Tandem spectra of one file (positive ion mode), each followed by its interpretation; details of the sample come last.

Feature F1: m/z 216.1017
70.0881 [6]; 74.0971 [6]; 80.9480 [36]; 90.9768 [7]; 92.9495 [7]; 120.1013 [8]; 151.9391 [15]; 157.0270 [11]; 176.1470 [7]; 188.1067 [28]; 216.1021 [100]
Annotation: Tentative composition C13H14NO2+. Observed at 234 s.

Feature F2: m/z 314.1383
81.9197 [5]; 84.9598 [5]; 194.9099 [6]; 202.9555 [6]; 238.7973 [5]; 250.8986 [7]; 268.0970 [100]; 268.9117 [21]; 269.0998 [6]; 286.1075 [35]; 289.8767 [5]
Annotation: [M+H]+ of C18H19NO4; probably Coumarin 314, CCOC(=O)c1cc2cc3c4c(c2oc1=O)CCCN4CCC3 or a near isomer. Observed at 410 s.
Chance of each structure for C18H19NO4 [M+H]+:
  Coumarin 314, CCOC(=O)c1cc2cc3c4c(c2oc1=O)CCCN4CCC3: 0.43
  something else: 0.57
Peak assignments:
  268.0970 C16H14NO3+
  286.1075 C16H16NO4+

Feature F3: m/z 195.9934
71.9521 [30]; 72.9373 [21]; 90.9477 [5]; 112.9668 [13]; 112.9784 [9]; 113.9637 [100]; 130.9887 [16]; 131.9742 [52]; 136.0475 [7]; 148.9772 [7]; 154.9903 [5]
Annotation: Reads as inorganic or metal-containing ion. Observed at 303 s.

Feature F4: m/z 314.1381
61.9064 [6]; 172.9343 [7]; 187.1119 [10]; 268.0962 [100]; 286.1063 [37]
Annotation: Likely Coumarin 314, CCOC(=O)c1cc2cc3c4c(c2oc1=O)CCCN4CCC3 (C18H19NO4, [M+H]+). Observed at 480 s.
Chance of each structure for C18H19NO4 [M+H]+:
  Coumarin 314, CCOC(=O)c1cc2cc3c4c(c2oc1=O)CCCN4CCC3: 0.82
  CCOC(=O)c1c(-c2ccccc2)c(C(C)=O)c(=O)n(C)c1C: 0.03
  something else: 0.15
Peak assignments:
  187.1119 C13H15O+
  268.0962 C16H14NO3+
  286.1063 C16H16NO4+

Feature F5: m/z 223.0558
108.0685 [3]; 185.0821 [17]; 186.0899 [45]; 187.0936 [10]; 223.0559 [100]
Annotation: Likely formula C10H9ClN4 ([M+H]+, ion C10H10ClN4+). What was isolated is the M+2 isotope of that ion. Observed at 174 s.

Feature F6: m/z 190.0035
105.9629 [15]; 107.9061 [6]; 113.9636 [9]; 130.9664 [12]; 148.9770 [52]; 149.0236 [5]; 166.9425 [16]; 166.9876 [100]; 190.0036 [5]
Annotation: Reads as inorganic or metal-containing ion. Observed at 720 s.

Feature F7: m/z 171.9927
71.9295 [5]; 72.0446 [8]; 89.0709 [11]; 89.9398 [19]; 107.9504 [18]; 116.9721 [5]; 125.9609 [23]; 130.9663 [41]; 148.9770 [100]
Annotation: Reads as inorganic or metal-containing ion. Observed at 319 s.

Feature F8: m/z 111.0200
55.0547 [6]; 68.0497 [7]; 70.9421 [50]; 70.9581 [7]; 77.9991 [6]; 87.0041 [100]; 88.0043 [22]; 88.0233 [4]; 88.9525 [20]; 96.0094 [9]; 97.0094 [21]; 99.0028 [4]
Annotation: Formula: undetermined. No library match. Observed at 177 s.

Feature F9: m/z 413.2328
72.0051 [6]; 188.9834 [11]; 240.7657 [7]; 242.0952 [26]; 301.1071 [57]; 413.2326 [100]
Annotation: Likely formula C20H38O5S ([M+Na]+, ion C20H38NaO5S+). Observed at 461 s.
Chance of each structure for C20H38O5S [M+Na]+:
  CCCCC(CC)COC(=O)CS(=O)CC(=O)OCC(CC)CCCC (in silico): 0.11
  something else: 0.89
Peak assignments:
  301.1071 C12H22NaO5S+
  413.2326 precursor

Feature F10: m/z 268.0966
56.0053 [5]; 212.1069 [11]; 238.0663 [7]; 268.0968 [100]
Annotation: Tentative composition C16H14NO3+. Observed at 413 s.

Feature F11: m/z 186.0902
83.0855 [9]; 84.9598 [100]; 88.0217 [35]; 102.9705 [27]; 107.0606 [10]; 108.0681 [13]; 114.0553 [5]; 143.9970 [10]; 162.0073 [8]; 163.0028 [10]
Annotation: Formula: undetermined. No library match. Observed at 175 s.

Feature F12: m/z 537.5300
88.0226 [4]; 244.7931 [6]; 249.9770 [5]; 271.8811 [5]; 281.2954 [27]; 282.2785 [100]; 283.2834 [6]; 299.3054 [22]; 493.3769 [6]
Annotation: [M+H]+ of C34H68N2O2; a weak lead is N-[2-(hexadecanoylamino)ethyl]hexadecanamide, CCCCCCCCCCCCCCCC(=O)NCCNC(=O)CCCCCCCCCCCCCCC or something close to it. Likely class: Fatty Acyls. Observed at 680 s.
Chance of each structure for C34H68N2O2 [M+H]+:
  N-[2-(hexadecanoylamino)ethyl]hexadecanamide, CCCCCCCCCCCCCCCC(=O)NCCNC(=O)CCCCCCCCCCCCCCC: 0.67
  something else: 0.33
Peak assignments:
  281.2954 C18H37N2+
  282.2785 C18H36NO+
  299.3054 C18H39N2O+

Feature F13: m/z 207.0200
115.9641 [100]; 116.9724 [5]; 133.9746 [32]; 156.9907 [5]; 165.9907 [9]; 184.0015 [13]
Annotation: Reads as inorganic or metal-containing ion. Observed at 528 s.

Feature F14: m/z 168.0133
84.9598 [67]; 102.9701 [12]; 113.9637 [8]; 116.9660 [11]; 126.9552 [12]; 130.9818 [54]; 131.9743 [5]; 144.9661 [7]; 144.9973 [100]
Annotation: Reads as inorganic or metal-containing ion. Observed at 22 s.

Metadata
Instrument: Q Exactive
Preparation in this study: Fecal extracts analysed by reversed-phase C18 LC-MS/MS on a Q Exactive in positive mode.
Run type: standard
Data set: ONR Primary - Rat - fecal
MassIVE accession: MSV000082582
